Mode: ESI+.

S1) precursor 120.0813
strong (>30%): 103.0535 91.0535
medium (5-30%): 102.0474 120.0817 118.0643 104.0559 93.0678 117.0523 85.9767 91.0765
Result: Composition C8H10N+; not identified further. A better scan would help confirm this. RT 0.5 min.
Assigned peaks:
  120.0817: C8H10N+ precursor
  103.0535: C8H7+ loss of NH3
  91.0535: C7H7+ loss of CH3N

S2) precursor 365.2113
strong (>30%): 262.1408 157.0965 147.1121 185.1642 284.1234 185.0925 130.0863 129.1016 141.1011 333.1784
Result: By mass alone: 147.1121 C6H15N2O2+, 130.0863 C6H12NO2+. No formula scored well. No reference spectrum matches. RT 0.6 min.

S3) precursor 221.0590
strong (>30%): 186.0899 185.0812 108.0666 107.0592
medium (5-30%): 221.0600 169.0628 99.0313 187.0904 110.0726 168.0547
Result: Ion C10H10ClN4+, likely [M+H]+ of C10H9ClN4; structure open. A better scan would help confirm this. RT 0.6 min.
Assigned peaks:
  221.0600: C10H10ClN4+ precursor
  186.0899: C10H10N4+•
  185.0812: C10H9N4+ loss of HCl
  169.0628: C10H7N3+•
  107.0592: C6H7N2+ loss of C4H3ClN2

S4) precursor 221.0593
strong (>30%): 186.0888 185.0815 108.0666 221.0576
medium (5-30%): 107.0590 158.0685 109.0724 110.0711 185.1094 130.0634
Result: Ion formula probably C10H10ClN4+. RT 0.6 min.
Assigned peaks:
  221.0576: C10H10ClN4+ precursor
  186.0888: C10H10N4+•
  185.0815: C10H9N4+ loss of HCl
  107.0590: C6H7N2+ loss of C4H3ClN2

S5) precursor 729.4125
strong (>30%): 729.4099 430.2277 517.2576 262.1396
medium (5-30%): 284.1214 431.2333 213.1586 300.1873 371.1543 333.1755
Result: Ion C32H57N8O11+, likely [M+H]+ of C32H56N8O11; structure open. RT 0.6 min.
Chance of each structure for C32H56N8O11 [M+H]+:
  CC(C)CC(NC(=O)C(N)C(C)C)C(=O)NC(CO)C(=O)N1CCCC1C(=O)NC(C)C(=O)NC(CC(=O)O)C(=O)NC(CCCCN)C(=O)O: 0.30
  CCC(C)C(NC(=O)C(N)C(C)C)C(=O)NC(CO)C(=O)N1CCCC1C(=O)NC(C)C(=O)NC(CC(=O)O)C(=O)NC(CCCCN)C(=O)O (in silico): 0.03
  other: 0.67
Assigned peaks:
  729.4099: C32H57N8O11+ precursor
  300.1873: C9H26N5O6+
  213.1586: C11H21N2O2+

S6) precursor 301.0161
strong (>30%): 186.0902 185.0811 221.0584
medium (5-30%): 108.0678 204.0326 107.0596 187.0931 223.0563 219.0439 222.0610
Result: Neutral losses: SO3 to 221.0584. No formula scored well. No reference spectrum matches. RT 0.7 min.

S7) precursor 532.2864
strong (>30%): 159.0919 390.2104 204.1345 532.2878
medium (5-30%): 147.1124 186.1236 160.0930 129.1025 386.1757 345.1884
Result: [M+H]+ of C25H37N7O6; a weak lead is CC(N)C(=O)NC(C)C(=O)NC(Cc1c[nH]c2ccccc12)C(=O)NCC(=O)NC(CCCCN)C(=O)O or something close to it. RT 0.7 min.
Chance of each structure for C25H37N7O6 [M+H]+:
  CC(N)C(=O)NC(C)C(=O)NC(Cc1c[nH]c2ccccc12)C(=O)NCC(=O)NC(CCCCN)C(=O)O: 0.66
  other: 0.34
Assigned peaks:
  532.2878: C25H38N7O6+ precursor
  386.1757: C14H24N7O6+ loss of C11H14
  204.1345: C8H18N3O3+
  186.1236: C8H16N3O2+
  159.0919: C10H11N2+
  147.1124: C6H15N2O2+
  129.1025: C6H13N2O+

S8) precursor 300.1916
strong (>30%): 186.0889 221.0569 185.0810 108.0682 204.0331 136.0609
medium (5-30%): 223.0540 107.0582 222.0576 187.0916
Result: No formula scored well. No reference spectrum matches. RT 0.9 min.

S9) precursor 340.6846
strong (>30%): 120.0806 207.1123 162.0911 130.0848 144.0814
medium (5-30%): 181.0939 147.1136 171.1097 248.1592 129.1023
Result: By mass alone: 129.1023 C6H13N2O+, 120.0806 C8H10N+. Often a marker: 120.0806 (phenylalanine immonium); isomers are possible. No formula scored well. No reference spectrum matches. RT 1.0 min.

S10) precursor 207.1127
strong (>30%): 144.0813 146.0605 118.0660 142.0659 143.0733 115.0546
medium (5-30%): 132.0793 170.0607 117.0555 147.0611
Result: Neutral losses: C2H5NO2 to 132.0793. By mass alone: 144.0813 C10H10N+, 115.0546 C9H7+. No formula scored well. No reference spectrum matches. RT 1.1 min.

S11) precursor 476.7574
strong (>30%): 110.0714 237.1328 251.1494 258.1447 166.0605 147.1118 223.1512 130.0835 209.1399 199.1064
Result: By mass alone: 147.1118 C6H15N2O2+. No formula scored well. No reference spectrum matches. RT 1.4 min.

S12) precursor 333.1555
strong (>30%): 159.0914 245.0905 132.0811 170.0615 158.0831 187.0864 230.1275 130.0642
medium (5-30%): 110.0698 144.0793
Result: [M+H]+ of C16H20N4O4; probably CC(N)C(=O)NC(Cc1c[nH]c2ccccc12)C(=O)NCC(=O)O or a near isomer. RT 1.5 min.
Chance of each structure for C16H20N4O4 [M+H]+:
  CC(N)C(=O)NC(Cc1c[nH]c2ccccc12)C(=O)NCC(=O)O: 0.73
  other: 0.27
Assigned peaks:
  245.0905: C13H13N2O3+ loss of C3H8N2O
  230.1275: C13H16N3O+ loss of C3H5NO3
  187.0864: C11H11N2O+ loss of C5H10N2O3
  159.0914: C10H11N2+ loss of C6H10N2O4
  158.0831: C10H10N2+•
  144.0793: C10H10N+ loss of C6H11N3O4
  132.0811: C9H10N+
  130.0642: C9H8N+

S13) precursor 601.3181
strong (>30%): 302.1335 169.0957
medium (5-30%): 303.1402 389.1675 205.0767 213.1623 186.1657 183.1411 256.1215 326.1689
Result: Ion formula probably C26H45N6O10+. RT 1.5 min.
Chance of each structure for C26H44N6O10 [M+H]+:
  CC(C)CC(NC(=O)C(N)C(C)C)C(=O)NC(CO)C(=O)N1CCCC1C(=O)NC(C)C(=O)NC(CC(=O)O)C(=O)O: 0.20
  other: 0.80
Assigned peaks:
  326.1689: C15H24N3O5+
  302.1335: C12H20N3O6+
  256.1215: C15H16N2O2+•
  213.1623: C16H21+
  205.0767: C14H9N2+
  169.0957: C8H13N2O2+

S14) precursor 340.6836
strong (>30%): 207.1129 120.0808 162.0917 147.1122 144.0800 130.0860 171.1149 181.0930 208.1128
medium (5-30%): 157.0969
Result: By mass alone: 120.0808 C8H10N+. Often a marker: 120.0808 (phenylalanine immonium); isomers are possible. No formula scored well. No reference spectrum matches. RT 1.5 min.

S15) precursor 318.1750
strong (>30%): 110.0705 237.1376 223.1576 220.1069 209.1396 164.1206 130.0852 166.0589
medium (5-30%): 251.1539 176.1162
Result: By mass alone: 110.0705 C5H8N3+. Often a marker: 110.0705 (histidine immonium); isomers are possible. No formula scored well. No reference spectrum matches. RT 1.5 min.

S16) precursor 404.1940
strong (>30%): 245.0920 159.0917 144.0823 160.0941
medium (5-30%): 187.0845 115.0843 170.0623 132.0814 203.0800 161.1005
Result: Ion C19H26N5O5+, likely [M+H]+ of C19H25N5O5; structure open. Likely class: Polypeptides. A better scan would help confirm this. RT 1.7 min.
Chance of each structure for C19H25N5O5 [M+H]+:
  CC(N)C(=O)NC(C)C(=O)NC(Cc1c[nH]c2ccccc12)C(=O)NCC(=O)O (in silico): 0.20
  other: 0.80
Assigned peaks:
  245.0920: C13H13N2O3+ loss of C6H13N3O2
  203.0800: C11H11N2O2+
  159.0917: C10H11N2+
  132.0814: C9H10N+

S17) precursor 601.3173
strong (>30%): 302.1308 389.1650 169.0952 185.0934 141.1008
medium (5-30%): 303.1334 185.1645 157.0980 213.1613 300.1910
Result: Ion C26H45N6O10+, likely [M+H]+ of C26H44N6O10; structure open. RT 2.0 min.
Assigned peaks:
  389.1650: C15H25N4O8+
  302.1308: C7H20N5O8+
  300.1910: C14H26N3O4+
  185.1645: C10H21N2O+
  185.0934: C11H11N3+•
  169.0952: C6H11N5O+•

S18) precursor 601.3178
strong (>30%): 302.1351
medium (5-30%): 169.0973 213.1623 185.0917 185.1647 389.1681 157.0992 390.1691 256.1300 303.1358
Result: Ion C26H45N6O10+, likely [M+H]+ of C26H44N6O10; structure open. Likely class: Polypeptides. RT 2.0 min.
Assigned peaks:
  389.1681: C17H27NO9+•
  213.1623: C16H21+
  185.1647: C10H21N2O+
  185.0917: C8H13N2O3+
  169.0973: C8H13N2O2+

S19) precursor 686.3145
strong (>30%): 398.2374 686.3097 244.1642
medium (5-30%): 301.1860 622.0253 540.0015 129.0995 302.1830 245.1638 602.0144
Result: Ion C29H48N7O10S+, likely [M+H]+ of C29H47N7O10S; structure open. A better scan would help confirm this. RT 2.1 min.
Chance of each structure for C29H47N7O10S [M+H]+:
  CSCCC(NC(C)=O)C(=O)NC(CC(=O)O)C(=O)N1CCCC1C(=O)NCC(=O)N1CCCC1C(=O)NC(CCCCN)C(=O)O (in silico): 0.17
  other: 0.83
Assigned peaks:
  686.3097: C29H48N7O10S+ precursor
  301.1860: C13H25N4O4+
  245.1638: C15H21N2O+
  244.1642: C11H22N3O3+

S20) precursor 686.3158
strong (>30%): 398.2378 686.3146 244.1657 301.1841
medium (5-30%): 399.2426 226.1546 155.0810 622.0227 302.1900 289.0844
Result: Ion C29H48N7O10S+, likely [M+H]+ of C29H47N7O10S; structure open. Likely class: Polypeptides. RT 2.3 min.
Chance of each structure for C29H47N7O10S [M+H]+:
  CSCCC(NC(C)=O)C(=O)NC(CC(=O)O)C(=O)N1CCCC1C(=O)NCC(=O)N1CCCC1C(=O)NC(CCCCN)C(=O)O (in silico): 0.21
  other: 0.79
Assigned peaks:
  686.3146: C29H48N7O10S+ precursor
  244.1657: C11H22N3O3+
  226.1546: C11H20N3O2+
  155.0810: C7H11N2O2+

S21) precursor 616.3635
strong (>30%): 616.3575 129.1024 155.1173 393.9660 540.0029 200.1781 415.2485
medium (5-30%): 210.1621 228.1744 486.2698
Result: By mass alone: 129.1024 C6H13N2O+. No formula scored well. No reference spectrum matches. RT 2.3 min.

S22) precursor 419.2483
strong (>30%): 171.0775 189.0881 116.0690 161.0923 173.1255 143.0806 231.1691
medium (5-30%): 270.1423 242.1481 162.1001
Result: [M+H]+ of C18H34N4O7; a weak lead is CC(C)CC(NC(=O)C(NC(=O)C(NC(=O)C(N)CO)C(C)O)C(C)C)C(=O)O or something close to it. RT 2.6 min.
Chance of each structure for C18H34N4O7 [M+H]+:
  CC(C)CC(NC(=O)C(NC(=O)C(NC(=O)C(N)CO)C(C)O)C(C)C)C(=O)O: 0.21
  CCC(C)C(NC(=O)C(NC(=O)C(NC(=O)C(N)CO)C(C)O)C(C)C)C(=O)O (in silico): 0.04
  other: 0.75
Assigned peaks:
  270.1423: C12H20N3O4+ loss of C6H15NO3
  242.1481: C11H20N3O3+ loss of C7H15NO4
  231.1691: C11H23N2O3+ loss of C7H12N2O4
  189.0881: C10H11N3O+•
  171.0775: C10H9N3+•
  161.0923: C6H13N2O3+
  143.0806: C6H11N2O2+

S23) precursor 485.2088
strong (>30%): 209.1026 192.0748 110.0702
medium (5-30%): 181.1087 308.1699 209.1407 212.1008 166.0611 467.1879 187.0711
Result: By mass alone: 110.0702 C5H8N3+. Often a marker: 110.0702 (histidine immonium); isomers are possible. No formula scored well. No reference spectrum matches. RT 2.7 min.

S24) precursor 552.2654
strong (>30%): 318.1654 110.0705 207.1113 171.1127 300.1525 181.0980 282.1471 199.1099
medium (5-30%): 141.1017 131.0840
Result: Ion C25H38N5O9+, likely [M+H]+ of C25H37N5O9; structure open. A better scan would help confirm this. RT 2.7 min.
Chance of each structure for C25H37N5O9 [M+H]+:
  CC(O)C(NC(=O)C(NC(=O)C1CCCN1C(=O)C(Cc1ccccc1)NC(=O)C(N)CO)C(C)O)C(=O)O (in silico): 0.15
  other: 0.85
Assigned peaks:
  318.1654: C13H24N3O6+
  282.1471: C18H20NO2+
  207.1113: C11H15N2O2+
  171.1127: C8H15N2O2+
  141.1017: C7H13N2O+
  110.0705: C5H8N3+

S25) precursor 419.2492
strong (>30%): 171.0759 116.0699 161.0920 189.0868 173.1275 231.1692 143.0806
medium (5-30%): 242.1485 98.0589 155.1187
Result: [M+H]+ of C18H34N4O7; a weak lead is CC(C)CC(NC(=O)C(NC(=O)C(NC(=O)C(N)CO)C(C)O)C(C)C)C(=O)O or something close to it. RT 2.7 min.
Chance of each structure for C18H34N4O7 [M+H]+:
  CC(C)CC(NC(=O)C(NC(=O)C(NC(=O)C(N)CO)C(C)O)C(C)C)C(=O)O: 0.22
  CCC(C)C(NC(=O)C(NC(=O)C(NC(=O)C(N)CO)C(C)O)C(C)C)C(=O)O (in silico): 0.04
  other: 0.74
Assigned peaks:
  242.1485: C11H20N3O3+ loss of C7H15NO4
  231.1692: C11H23N2O3+ loss of C7H12N2O4
  189.0868: C7H13N2O4+
  173.1275: C8H17N2O2+
  171.0759: C7H11N2O3+
  161.0920: C6H13N2O3+
  143.0806: C6H11N2O2+
  116.0699: C5H10NO2+
  98.0589: C5H8NO+

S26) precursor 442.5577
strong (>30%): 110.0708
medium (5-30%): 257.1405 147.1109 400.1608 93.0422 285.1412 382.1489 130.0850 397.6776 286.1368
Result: No formula scored well. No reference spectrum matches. RT 2.8 min.

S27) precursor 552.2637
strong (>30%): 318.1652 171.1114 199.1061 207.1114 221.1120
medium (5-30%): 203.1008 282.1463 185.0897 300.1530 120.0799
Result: Ion C25H38N5O9+, likely [M+H]+ of C25H37N5O9; structure open. RT 2.8 min.
Chance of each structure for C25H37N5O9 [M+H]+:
  CC(O)C(NC(=O)C(NC(=O)C1CCCN1C(=O)C(Cc1ccccc1)NC(=O)C(N)CO)C(C)O)C(=O)O (in silico): 0.19
  other: 0.81
Assigned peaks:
  318.1652: C13H24N3O6+
  300.1530: C13H22N3O5+
  221.1120: C8H17N2O5+
  207.1114: C11H15N2O2+
  199.1061: C9H15N2O3+
  185.0897: C6H11N5O2+•
  171.1114: C8H15N2O2+
  120.0799: C8H10N+

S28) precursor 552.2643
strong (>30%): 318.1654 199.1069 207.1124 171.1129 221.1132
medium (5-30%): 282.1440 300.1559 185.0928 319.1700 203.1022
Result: Ion C25H38N5O9+, likely [M+H]+ of C25H37N5O9; structure open. Likely class: Polypeptides. RT 2.8 min.
Chance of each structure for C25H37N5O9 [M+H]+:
  CC(O)C(NC(=O)C(NC(=O)C1CCCN1C(=O)C(Cc1ccccc1)NC(=O)C(N)CO)C(C)O)C(=O)O (in silico): 0.19
  other: 0.81
Assigned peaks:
  318.1654: C13H24N3O6+
  282.1440: C13H20N3O4+
  221.1132: C8H17N2O5+
  207.1124: C11H15N2O2+
  203.1022: C8H15N2O4+
  199.1069: C9H15N2O3+
  171.1129: C8H15N2O2+

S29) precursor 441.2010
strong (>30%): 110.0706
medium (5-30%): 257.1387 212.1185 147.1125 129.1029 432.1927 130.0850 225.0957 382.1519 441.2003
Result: By mass alone: 110.0706 C5H8N3+. Often a marker: 110.0706 (histidine immonium); isomers are possible. No formula scored well. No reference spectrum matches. RT 2.8 min.

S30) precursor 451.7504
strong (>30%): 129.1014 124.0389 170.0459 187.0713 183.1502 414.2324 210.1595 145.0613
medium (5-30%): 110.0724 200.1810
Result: No formula scored well. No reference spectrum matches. RT 2.8 min.

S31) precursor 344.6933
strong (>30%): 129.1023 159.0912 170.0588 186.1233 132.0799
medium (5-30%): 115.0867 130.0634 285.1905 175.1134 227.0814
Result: By mass alone: 132.0799 C9H10N+, 129.1023 C6H13N2O+, 115.0867 C5H11N2O+. No formula scored well. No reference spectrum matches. RT 2.9 min.

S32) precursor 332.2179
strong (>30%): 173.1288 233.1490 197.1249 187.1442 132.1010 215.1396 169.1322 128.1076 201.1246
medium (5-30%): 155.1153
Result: Ion formula probably C15H30N3O5+. RT 3.0 min.
Chance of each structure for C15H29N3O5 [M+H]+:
  Thr-Val-Leu, CC(C)CC(NC(=O)C(NC(=O)C(N)C(C)O)C(C)C)C(=O)O: 0.18
  Ser-Ile-Ile, CCC(C)C(NC(=O)C(NC(=O)C(N)CO)C(C)CC)C(=O)O: 0.03
  Val-Thr-Ile, CCC(C)C(NC(=O)C(NC(=O)C(N)C(C)C)C(C)O)C(=O)O: 0.03
  other: 0.76
Assigned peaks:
  233.1490: C10H21N2O4+ loss of C5H9NO
  215.1396: C10H19N2O3+ loss of C5H11NO2
  201.1246: C12H15N3+•
  187.1442: C9H19N2O2+ loss of C6H11NO3
  173.1288: C8H17N2O2+ loss of C7H13NO3
  169.1322: C9H17N2O+ loss of C6H13NO4
  132.1010: C6H14NO2+
  128.1076: C7H14NO+

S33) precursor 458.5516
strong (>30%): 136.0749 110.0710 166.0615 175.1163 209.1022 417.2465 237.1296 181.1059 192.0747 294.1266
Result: No formula scored well. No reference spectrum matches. RT 3.0 min.

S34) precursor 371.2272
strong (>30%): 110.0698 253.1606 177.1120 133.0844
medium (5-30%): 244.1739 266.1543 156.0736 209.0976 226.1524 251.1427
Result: Ion formula probably C16H35O9+. A better scan would help confirm this. Much of the strong signal is not assigned to this ion. RT 3.0 min.

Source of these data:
Sample origin: Homo sapiens
MS platform: maXis
Material: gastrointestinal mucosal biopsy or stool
Method: aqueous extract, maXis
Title: Human dataset
Tags: Human, Gastrointestinal tract
